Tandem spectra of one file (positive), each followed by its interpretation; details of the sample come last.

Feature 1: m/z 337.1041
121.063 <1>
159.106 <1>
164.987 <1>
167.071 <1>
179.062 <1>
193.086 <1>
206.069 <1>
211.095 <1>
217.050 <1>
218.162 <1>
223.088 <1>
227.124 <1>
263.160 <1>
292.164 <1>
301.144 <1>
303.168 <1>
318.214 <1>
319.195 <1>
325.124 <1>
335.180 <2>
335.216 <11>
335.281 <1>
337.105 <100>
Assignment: Tentative composition C18H18NaO5+. Another ion of the same compound would help confirm this. RT 211 s.

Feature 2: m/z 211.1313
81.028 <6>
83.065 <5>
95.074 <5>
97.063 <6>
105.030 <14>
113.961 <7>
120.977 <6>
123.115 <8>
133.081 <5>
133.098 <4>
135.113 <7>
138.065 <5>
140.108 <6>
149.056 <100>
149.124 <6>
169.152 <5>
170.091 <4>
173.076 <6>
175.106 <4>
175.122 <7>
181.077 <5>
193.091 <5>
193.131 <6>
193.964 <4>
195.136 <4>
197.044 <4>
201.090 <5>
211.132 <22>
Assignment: Composition C12H19O3+; not identified further. A better scan would help confirm this. Some main peaks are unassigned, so the spectrum may be mixed. RT 214 s.

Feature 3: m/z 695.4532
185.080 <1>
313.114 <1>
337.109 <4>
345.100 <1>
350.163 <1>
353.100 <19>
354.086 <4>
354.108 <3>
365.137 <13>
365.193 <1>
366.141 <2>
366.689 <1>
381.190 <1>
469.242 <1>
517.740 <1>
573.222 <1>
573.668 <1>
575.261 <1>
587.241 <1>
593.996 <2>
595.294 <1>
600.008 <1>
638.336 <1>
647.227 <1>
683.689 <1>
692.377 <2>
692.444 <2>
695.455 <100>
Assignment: Tentative formulas, best first: C42H63O8+ 0.14. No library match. RT 221 s.

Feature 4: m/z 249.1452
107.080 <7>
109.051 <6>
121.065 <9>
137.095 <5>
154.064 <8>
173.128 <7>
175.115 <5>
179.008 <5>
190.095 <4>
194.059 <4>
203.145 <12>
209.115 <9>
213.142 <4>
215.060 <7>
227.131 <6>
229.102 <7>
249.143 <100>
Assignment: Composition C13H22NaO3+; not identified further. Another ion of the same compound would help confirm this. RT 211 s.

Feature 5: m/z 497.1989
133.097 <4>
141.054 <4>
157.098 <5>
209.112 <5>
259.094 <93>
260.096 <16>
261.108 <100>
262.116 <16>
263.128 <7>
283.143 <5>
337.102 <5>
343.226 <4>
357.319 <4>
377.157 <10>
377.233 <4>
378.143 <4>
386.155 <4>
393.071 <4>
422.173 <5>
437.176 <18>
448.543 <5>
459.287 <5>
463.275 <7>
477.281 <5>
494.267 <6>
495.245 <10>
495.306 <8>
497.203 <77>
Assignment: Tentative composition C22H34NaO11+. A better scan would help confirm this. RT 209 s.
Annotated peaks: 497.203 precursor | 437.176 C20H30NaO9+ loss of C2H4O2 | 263.128 C15H19O4+ | 209.112 C10H18NaO3+

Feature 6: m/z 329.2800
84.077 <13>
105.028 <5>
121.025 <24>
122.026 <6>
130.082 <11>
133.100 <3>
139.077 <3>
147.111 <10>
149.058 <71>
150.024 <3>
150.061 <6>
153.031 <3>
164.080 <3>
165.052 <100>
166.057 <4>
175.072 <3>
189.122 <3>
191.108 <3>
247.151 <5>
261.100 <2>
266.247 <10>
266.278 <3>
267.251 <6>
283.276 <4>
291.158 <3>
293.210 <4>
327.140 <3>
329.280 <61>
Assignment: Composition C18H37N2O3+; not identified further. RT 220 s.

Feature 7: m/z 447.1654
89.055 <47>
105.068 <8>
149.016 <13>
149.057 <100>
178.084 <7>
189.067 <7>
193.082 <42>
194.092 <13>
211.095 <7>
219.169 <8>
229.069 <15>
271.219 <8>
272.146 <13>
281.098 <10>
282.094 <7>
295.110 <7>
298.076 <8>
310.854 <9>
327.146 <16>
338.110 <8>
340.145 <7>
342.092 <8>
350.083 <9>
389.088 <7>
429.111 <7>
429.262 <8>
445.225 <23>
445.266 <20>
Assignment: Tentative composition C23H27O9+. A better scan would help confirm this. RT 220 s.

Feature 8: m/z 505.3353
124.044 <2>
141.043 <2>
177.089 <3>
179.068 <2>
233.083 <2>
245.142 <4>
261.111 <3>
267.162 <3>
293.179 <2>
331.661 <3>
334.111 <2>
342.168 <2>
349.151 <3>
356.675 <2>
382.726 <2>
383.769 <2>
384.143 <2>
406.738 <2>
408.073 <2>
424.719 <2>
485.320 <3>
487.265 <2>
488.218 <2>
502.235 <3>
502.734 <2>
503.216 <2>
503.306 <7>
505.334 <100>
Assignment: Tentative composition C24H50NaO9+. Another ion of the same compound would help confirm this. RT 213 s.

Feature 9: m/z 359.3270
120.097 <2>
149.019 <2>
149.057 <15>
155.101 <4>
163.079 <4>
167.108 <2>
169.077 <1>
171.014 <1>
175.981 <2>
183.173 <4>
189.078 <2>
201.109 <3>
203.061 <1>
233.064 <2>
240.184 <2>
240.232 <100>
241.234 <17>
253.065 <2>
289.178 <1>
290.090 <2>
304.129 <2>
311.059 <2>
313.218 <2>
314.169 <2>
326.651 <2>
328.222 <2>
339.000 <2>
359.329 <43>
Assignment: Tentatively CCCCCCCCCCCC(=O)NCCC[N+](C)(C)CC(O)CO or a related isomer (C20H43N2O3, [M]+). A better scan would help confirm this. RT 217 s.
Annotated peaks: 359.329 precursor | 240.232 C15H30NO+ loss of C5H13NO2
Candidates for C20H43N2O3 [M]+, with the chance of each: 0.69 CCCCCCCCCCCC(=O)NCCC[N+](C)(C)CC(O)CO | 0.31 something else

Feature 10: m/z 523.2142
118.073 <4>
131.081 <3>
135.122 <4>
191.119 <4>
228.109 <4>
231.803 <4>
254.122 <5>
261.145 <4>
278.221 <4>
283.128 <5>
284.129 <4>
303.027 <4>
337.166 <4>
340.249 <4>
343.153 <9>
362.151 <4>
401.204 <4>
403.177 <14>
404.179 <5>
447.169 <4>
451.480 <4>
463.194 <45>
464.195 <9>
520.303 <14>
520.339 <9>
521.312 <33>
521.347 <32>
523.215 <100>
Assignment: Tentative composition C24H36NaO11+. RT 216 s.

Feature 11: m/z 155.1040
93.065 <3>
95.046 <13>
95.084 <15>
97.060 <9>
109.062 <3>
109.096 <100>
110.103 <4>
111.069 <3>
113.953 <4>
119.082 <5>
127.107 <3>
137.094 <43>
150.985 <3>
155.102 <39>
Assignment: Tentative composition C7H16NaO2+. RT 214 s.

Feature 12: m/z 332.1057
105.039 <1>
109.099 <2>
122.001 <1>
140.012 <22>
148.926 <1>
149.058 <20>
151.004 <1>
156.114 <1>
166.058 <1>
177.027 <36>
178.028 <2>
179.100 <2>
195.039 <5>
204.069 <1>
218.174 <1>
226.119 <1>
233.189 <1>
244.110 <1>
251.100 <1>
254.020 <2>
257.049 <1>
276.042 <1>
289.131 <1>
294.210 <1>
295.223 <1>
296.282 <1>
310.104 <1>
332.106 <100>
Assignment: Tentative composition C12H24NNaO4PS+. Another ion of the same compound would help confirm this. RT 216 s.

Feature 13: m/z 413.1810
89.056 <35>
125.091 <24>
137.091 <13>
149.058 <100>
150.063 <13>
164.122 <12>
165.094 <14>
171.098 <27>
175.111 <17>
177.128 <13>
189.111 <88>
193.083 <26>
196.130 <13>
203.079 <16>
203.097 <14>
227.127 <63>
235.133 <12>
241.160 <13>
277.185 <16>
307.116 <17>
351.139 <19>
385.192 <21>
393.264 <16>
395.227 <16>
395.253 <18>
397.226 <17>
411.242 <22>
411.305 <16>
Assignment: Ion C20H29O9+, likely [M+H]+ of C20H28O9; structure open. A better scan would help confirm this. RT 208 s.
Annotated peaks: 351.139 C18H23O7+ loss of C2H6O2 | 307.116 C16H19O6+ loss of C4H10O3 | 241.160 C17H21O+ loss of C3H8O8 | 235.133 C14H19O3+ loss of C6H10O6 | 227.127 C12H19O4+ loss of C8H10O5 | 193.083 C11H13O3+ | 189.111 C9H17O4+ | 177.128 C12H17O+ | 175.111 C12H15O+ | 149.058 C9H9O2+

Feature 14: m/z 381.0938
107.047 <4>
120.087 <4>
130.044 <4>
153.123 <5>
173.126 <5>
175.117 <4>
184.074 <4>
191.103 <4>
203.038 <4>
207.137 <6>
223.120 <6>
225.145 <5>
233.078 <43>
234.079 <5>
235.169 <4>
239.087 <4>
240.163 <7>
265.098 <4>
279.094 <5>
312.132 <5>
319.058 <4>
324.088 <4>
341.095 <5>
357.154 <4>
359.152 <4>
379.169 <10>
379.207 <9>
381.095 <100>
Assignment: Tentative formulas, best first: C17H21N2O4S2+ 0.11. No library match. RT 217 s.

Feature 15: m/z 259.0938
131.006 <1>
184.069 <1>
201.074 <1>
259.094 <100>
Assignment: Tentative composition C13H16NaO4+. A better scan would help confirm this. RT 212 s.

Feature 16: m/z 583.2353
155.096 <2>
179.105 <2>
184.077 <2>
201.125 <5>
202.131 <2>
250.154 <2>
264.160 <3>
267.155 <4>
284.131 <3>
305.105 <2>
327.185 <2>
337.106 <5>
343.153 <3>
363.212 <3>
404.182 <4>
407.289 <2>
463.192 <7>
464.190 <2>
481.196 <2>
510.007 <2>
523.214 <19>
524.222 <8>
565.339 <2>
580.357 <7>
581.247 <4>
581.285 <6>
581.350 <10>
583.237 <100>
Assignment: Tentative composition C26H40NaO13+. RT 217 s.
Annotated peaks: 583.237 precursor | 343.153 C18H24NaO5+ | 337.106 C11H22NaO10+ | 305.105 C9H21O11+ | 267.155 C13H24NaO4+

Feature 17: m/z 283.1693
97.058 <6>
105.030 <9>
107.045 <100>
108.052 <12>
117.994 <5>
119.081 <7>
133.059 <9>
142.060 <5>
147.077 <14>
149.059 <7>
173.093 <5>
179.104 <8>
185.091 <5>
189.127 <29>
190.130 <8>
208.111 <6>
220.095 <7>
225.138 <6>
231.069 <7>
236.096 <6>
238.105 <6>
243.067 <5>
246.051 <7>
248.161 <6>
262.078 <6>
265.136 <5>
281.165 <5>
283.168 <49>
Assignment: Tentative composition C19H23O2+. Some main peaks are unassigned, so the spectrum may be mixed. RT 210 s.

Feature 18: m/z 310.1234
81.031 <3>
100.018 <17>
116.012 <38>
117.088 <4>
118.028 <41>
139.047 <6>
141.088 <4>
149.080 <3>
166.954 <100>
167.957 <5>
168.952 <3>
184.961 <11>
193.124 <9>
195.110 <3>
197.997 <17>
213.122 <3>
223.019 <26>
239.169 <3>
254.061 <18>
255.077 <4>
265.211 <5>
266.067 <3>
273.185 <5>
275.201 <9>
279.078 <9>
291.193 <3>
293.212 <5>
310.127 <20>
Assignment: Ion C12H25NO4PS+, likely [M+H]+ of C12H24NO4PS; structure open. RT 216 s.
Annotated peaks: 279.078 C11H20O4PS+ loss of CH5N | 254.061 C8H17NO4PS+ loss of C4H8 | 223.019 C7H12O4PS+ loss of C5H13N | 197.997 C4H9NO4PS+ loss of C8H16 | 118.028 C7H4NO+ loss of C5H21O3PS

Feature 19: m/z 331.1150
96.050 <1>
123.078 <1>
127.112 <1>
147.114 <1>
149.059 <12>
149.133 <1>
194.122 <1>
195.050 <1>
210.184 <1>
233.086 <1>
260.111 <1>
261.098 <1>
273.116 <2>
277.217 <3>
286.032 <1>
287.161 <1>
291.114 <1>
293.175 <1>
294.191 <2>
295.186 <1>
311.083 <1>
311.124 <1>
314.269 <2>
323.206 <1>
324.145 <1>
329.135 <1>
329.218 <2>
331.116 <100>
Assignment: Tentative composition C18H19O6+. A better scan would help confirm this. RT 210 s.

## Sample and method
Source: Homo sapiens
Acquired on: maXis
Study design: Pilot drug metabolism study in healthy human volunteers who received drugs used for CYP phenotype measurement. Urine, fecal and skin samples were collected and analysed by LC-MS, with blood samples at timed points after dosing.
This injection: clinical group: healthy; material: skin
Title: DrugMetabolism
